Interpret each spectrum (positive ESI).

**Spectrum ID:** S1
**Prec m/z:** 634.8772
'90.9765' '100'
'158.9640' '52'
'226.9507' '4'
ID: Likely salt cluster ion: C9H9O18Na10+. Confidence 0.89.

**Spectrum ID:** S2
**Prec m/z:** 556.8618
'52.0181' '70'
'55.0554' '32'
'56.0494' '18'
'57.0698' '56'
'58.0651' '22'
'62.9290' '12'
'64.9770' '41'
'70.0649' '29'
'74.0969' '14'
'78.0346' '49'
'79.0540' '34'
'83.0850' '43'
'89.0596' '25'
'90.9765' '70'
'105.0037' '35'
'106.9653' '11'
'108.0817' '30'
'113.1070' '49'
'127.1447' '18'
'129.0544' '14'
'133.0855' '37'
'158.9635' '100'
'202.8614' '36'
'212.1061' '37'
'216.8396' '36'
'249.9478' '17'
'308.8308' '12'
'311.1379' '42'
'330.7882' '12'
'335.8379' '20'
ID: Low-mass fragments fit 129.0544 C6H9O3+, 113.1070 C6H13N2+, 89.0596 C4H9O2+, 83.0850 C6H11+, 79.0540 C6H7+, 74.0969 C4H12N+, 70.0649 C4H8N+, 58.0651 C3H8N+, 57.0698 C4H9+, 56.0494 C3H6N+, 52.0181 C3H2N+.

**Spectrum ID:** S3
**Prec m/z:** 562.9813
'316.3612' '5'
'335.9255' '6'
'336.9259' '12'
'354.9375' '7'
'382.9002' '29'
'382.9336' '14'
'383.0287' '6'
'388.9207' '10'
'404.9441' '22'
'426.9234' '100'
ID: Likely inorganic or metal-containing ion. Confidence 0.65.

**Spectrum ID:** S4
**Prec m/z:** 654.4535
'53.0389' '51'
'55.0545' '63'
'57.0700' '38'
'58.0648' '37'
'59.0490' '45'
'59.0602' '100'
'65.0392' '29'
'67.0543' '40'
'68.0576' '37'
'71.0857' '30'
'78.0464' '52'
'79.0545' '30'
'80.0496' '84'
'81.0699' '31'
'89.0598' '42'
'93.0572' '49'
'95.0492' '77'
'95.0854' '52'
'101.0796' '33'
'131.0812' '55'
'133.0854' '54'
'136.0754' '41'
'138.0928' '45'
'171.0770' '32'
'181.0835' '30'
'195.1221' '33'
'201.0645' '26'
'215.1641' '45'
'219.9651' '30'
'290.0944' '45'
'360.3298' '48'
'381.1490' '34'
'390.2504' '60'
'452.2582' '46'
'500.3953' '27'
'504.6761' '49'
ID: Low-mass fragments fit 136.0754 C8H10NO+, 131.0812 C5H11N2O2+, 95.0854 C7H11+, 95.0492 C6H7O+, 89.0598 C4H9O2+, 81.0699 C6H9+, 80.0496 C5H6N+, 79.0545 C6H7+, 71.0857 C5H11+, 67.0543 C5H7+, 65.0392 C5H5+, 59.0602 C2H7N2+, 59.0490 C3H7O+, 58.0648 C3H8N+, 57.0700 C4H9+, 55.0545 C4H7+, 53.0389 C4H5+.

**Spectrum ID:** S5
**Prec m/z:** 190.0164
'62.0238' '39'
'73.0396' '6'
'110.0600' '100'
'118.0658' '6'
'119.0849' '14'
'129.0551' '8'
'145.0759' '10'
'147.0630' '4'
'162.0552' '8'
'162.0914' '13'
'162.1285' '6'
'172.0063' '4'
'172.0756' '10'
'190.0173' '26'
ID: Losses from the precursor: SO3 to 110.0600. Low-mass fragments fit 110.0600 C6H8NO+. Formula candidates: C6H8NO4S+ (39% of fragment height).

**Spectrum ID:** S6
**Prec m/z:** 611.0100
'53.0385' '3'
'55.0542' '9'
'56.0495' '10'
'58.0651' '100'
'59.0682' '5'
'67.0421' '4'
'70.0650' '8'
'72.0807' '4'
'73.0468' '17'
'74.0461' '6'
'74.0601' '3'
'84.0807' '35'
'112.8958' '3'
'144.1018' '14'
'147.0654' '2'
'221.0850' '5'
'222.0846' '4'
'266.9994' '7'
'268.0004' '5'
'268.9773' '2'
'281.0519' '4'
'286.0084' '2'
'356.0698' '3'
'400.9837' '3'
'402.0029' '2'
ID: Low-mass fragments fit 144.1018 C7H14NO2+, 84.0807 C5H10N+, 70.0650 C4H8N+, 58.0651 C3H8N+, 56.0495 C3H6N+, 55.0542 C4H7+.

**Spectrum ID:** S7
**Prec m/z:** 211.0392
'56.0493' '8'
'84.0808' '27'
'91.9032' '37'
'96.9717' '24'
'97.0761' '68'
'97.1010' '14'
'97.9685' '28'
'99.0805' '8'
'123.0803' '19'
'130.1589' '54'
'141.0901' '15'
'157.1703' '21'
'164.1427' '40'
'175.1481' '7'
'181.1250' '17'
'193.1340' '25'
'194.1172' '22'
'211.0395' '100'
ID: Low-mass fragments fit 56.0493 C3H6N+.

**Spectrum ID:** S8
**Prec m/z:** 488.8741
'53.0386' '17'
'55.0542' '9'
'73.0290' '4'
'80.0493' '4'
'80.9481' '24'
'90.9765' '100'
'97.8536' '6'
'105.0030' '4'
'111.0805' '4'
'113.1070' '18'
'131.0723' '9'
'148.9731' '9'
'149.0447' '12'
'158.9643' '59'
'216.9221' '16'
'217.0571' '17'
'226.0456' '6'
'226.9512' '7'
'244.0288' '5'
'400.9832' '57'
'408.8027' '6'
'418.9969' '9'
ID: Low-mass fragments fit 113.1070 C6H13N2+, 55.0542 C4H7+, 53.0386 C4H5+.

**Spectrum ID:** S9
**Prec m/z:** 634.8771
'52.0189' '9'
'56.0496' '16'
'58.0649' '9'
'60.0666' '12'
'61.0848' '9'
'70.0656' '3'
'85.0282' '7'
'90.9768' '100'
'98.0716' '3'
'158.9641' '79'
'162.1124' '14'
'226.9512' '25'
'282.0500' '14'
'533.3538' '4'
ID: Likely salt cluster ion: C9H9O18Na10+. Confidence 0.89.

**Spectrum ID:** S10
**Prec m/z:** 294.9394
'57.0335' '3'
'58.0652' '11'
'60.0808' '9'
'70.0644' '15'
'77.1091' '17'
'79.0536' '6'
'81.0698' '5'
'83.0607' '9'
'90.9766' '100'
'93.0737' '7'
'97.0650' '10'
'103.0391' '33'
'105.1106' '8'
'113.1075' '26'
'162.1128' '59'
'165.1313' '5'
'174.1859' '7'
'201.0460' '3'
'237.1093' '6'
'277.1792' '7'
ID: Low-mass fragments fit 83.0607 C4H7N2+, 81.0698 C6H9+, 79.0536 C6H7+, 70.0644 C4H8N+, 60.0808 C3H10N+, 58.0652 C3H8N+.

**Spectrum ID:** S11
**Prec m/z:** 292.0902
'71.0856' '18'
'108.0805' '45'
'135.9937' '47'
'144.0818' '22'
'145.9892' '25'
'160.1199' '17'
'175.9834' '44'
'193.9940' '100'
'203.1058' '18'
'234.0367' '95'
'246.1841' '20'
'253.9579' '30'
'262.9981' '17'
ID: Low-mass fragments fit 108.0805 C7H10N+, 71.0856 C5H11+.

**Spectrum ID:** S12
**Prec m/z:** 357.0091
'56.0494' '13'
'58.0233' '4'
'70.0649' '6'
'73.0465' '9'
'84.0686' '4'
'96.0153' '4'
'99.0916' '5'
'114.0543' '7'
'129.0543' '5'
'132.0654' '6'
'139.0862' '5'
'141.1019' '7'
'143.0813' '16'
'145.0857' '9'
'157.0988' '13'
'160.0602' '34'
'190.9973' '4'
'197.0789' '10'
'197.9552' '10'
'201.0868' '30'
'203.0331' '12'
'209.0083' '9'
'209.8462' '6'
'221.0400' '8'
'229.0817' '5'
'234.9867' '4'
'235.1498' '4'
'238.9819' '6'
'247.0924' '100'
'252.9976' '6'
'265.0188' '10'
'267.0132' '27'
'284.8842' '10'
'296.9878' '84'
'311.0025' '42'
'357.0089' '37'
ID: Losses from the precursor: CH2O2 to 311.0025, C2H4O2 to 296.9878. Low-mass fragments fit 145.0857 C7H13O3+, 143.0813 C6H11N2O2+, 132.0654 C5H10NO3+, 114.0543 C5H8NO2+, 70.0649 C4H8N+, 56.0494 C3H6N+.

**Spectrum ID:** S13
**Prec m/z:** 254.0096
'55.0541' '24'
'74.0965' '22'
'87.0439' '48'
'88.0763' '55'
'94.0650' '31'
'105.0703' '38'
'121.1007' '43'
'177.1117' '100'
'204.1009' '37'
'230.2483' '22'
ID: Not annotated.

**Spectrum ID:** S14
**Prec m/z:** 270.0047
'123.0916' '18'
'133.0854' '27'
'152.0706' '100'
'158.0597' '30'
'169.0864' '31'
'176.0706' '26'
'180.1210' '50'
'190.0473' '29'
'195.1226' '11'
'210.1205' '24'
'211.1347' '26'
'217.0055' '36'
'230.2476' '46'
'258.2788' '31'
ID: Losses from the precursor: SO3 to 190.0473.

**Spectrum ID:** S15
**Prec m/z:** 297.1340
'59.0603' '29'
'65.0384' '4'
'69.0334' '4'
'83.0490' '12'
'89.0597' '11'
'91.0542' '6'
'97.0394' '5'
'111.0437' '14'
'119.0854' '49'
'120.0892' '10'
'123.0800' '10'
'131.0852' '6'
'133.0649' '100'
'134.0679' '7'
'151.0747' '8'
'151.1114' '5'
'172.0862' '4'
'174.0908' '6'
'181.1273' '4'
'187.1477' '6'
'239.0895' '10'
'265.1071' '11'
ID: Losses from the precursor: CH4O to 265.1071. Low-mass fragments fit 131.0852 C10H11+, 119.0854 C9H11+, 97.0394 C4H5N2O+, 91.0542 C7H7+, 89.0597 C4H9O2+, 83.0490 C5H7O+, 59.0603 C2H7N2+.
